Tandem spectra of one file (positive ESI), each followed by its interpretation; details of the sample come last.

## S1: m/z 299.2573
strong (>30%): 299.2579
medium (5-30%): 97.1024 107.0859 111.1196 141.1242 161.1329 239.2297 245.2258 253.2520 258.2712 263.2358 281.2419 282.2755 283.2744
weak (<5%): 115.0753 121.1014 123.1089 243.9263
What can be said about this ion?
Tentative composition C18H35O3+. tR 8.8 min.

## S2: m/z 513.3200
strong (>30%): 341.3041 [C21H41O3+]
medium (5-30%): 155.0109 [C3H8O5P+] 342.3096 477.2990 [C24H46O7P+ loss of 2 H2O] 495.3087 [C24H48O8P+ loss of H2O] 510.3862
weak (<5%): 95.0846 104.1101 173.0213 184.0737 189.1290 247.0516 339.2979 421.2831 478.2924 493.3912 511.3293 511.4009
Best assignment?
Likely the lipid LPG 18:0 (C24H49O9P, [M+H]+). tR 8.8 min.

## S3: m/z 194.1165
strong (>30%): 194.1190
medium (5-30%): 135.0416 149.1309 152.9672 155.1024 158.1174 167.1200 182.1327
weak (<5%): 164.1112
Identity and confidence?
Tentative composition C11H16NO2+. A better scan would help confirm this. tR 8.8 min.

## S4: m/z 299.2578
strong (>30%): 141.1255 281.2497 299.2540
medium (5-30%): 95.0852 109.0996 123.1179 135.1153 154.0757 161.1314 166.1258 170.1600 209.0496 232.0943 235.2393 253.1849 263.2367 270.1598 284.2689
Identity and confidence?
Precursor loses 2 H2O to 263.2367. Fragments with one fitting formula: 95.0852 C7H11+. tR 8.9 min.

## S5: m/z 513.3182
strong (>30%): 341.3040 [C21H41O3+]
medium (5-30%): 173.0225 342.3061 477.2929 495.3036 510.3907
weak (<5%): 155.0113 247.0569 [C6H16O8P+] 421.2728 511.3265
Best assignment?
Likely the lipid LPG 18:0 (C24H49O9P, [M+H]+). tR 8.9 min.

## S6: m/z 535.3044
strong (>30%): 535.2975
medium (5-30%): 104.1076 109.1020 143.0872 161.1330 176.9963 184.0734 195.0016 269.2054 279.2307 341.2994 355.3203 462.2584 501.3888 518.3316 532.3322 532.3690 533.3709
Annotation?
Fragments with one fitting formula: 161.1330 C12H17+, 109.1020 C8H13+, 104.1076 C5H14NO+. Often a marker: 104.1076 (choline); isomers are possible. tR 8.9 min.

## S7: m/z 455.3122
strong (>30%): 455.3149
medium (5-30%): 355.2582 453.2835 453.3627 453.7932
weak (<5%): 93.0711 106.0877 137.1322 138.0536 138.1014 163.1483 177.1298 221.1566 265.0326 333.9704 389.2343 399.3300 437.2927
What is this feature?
Tentative composition C27H44NaO4+. A better scan would help confirm this. tR 8.9 min.

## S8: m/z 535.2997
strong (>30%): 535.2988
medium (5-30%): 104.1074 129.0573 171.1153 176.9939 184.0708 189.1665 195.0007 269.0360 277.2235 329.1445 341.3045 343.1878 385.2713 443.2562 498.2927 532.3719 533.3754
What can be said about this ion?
Fragments with one fitting formula: 104.1074 C5H14NO+. Often a marker: 104.1074 (choline); isomers are possible. tR 8.9 min.

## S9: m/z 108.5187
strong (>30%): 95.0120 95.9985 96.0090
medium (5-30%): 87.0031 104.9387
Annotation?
Unassigned. tR 8.9 min.

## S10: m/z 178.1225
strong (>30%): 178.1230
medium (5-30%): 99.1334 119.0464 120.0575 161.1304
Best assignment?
Tentative composition C11H16NO+. tR 8.9 min.

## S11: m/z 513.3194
strong (>30%): 341.3047 [C21H41O3+]
medium (5-30%): 155.0092 342.3065 477.2983 [C24H46O7P+ loss of 2 H2O] 495.3092 [C24H48O8P+ loss of H2O] 511.3396
weak (<5%): 147.1140 173.0168 247.0570 [C6H16O8P+] 290.1859 313.2730 343.3045 416.2458 431.3327 493.3786 510.3501 510.3896 511.4111
What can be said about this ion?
Tentatively the lipid LPG 18:0 (C24H49O9P, [M+H]+). A better scan would help confirm this. tR 9.0 min.

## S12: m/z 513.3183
strong (>30%): 341.3034 [C21H41O3+]
medium (5-30%): 155.0113 [C3H8O5P+] 247.0551 342.3077 477.3032 495.3040 511.3353 513.3182 [C24H50O9P+ precursor]
weak (<5%): 173.0215 [C3H10O6P+] 219.1723 231.0837 233.0763 267.2653 290.1441 343.3048 422.2683 475.3865 510.3787
Identity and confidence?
Tentatively the lipid LPG 18:0 (C24H49O9P, [M+H]+). A better scan would help confirm this. tR 9.0 min.

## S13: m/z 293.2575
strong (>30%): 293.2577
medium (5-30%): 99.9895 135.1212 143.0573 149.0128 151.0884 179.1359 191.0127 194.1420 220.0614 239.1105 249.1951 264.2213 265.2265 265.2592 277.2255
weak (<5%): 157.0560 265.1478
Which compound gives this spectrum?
Precursor loses C2H4 to 265.2265. Candidate ion formulas, none certain: C18H33N2O+, score 0.10. tR 9.0 min.

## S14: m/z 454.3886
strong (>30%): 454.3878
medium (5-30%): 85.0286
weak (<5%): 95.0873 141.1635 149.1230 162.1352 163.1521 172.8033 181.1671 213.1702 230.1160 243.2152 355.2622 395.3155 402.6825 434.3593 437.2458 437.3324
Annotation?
Tentative composition C27H52NO4+. tR 9.0 min.

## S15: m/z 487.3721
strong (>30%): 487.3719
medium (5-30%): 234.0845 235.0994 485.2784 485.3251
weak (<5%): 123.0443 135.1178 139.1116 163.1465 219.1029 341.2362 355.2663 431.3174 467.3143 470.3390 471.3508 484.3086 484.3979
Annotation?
Fragments with one fitting formula: 135.1178 C10H15+. tR 9.0 min.

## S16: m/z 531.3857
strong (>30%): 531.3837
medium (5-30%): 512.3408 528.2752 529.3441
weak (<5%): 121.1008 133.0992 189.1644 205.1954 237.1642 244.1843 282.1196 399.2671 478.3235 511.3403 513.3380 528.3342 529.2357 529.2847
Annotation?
Fragments with one fitting formula: 121.1008 C9H13+. tR 9.1 min.

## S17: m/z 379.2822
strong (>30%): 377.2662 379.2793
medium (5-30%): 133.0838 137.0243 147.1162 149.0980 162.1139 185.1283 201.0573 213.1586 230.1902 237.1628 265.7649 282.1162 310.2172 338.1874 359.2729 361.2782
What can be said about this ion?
Fragments with one fitting formula: 147.1162 C11H15+. tR 9.1 min.

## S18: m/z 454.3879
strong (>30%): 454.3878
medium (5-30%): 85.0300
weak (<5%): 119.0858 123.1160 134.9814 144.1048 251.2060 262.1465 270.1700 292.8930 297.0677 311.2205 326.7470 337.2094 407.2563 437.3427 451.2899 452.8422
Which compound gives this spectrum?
Tentative composition C27H52NO4+. tR 9.1 min.

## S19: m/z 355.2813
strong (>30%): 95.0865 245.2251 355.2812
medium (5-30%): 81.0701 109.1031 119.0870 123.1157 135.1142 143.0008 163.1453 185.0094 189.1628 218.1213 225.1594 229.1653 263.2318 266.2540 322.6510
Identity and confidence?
Fragments with one fitting formula: 95.0865 C7H11+, 81.0701 C6H9+. tR 9.1 min.

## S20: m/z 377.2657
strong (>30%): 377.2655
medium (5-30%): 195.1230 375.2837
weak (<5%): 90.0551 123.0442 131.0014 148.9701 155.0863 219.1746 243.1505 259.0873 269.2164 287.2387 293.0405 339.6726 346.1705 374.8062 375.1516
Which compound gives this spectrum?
Fragments with one fitting formula: 155.0863 C12H11+, 90.0551 C3H8NO2+. tR 9.1 min.

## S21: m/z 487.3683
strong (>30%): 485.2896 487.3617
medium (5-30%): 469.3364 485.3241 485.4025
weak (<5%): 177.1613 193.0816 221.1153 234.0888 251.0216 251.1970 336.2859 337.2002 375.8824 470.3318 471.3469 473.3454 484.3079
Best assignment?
No annotation. tR 9.1 min.

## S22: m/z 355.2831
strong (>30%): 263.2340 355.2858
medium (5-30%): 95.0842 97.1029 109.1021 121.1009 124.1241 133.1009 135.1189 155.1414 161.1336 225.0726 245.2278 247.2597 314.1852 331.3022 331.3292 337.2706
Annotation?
Ion formula C21H39O4+; adduct and structure open. tR 9.1 min.

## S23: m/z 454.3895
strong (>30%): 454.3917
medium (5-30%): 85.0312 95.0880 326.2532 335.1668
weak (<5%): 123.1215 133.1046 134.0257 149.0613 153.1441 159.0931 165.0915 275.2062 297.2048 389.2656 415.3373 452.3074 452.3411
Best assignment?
Tentative composition C27H52NO4+. A better scan would help confirm this. tR 9.1 min.

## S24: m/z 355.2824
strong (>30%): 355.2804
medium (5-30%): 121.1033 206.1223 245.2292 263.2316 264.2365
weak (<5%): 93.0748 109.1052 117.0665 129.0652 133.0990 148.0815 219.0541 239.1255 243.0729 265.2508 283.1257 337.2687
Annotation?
Fragments with one fitting formula: 129.0652 C5H9N2O2+. tR 9.1 min.

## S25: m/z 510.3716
strong (>30%): 142.0271 [C2H9NO4P+] 369.3514 [C27H45+]
medium (5-30%): 341.3044 342.3062 370.3527 507.3710 510.3659 [C29H53NO4P+ precursor]
weak (<5%): 109.1026 123.1166 133.0933 135.1147 137.1340 141.9962 149.1316 161.1346 215.1778 233.2267 508.3721
Annotation?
[M+H]+ of C29H52NO4P; probably CC(C)CCCC(C)C1CCC2C3CC=C4CC(OP(=O)(O)OCCN)CCC4(C)C3CCC12C or a near isomer. Class: Steroids and steroid derivatives. tR 9.1 min.
Structure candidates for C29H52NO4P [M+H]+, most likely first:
  CC(C)CCCC(C)C1CCC2C3CC=C4CC(OP(=O)(O)OCCN)CCC4(C)C3CCC12C, p=0.34
  other, p=0.66

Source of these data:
Organism: Mus musculus
Instrument: maXis
Preparation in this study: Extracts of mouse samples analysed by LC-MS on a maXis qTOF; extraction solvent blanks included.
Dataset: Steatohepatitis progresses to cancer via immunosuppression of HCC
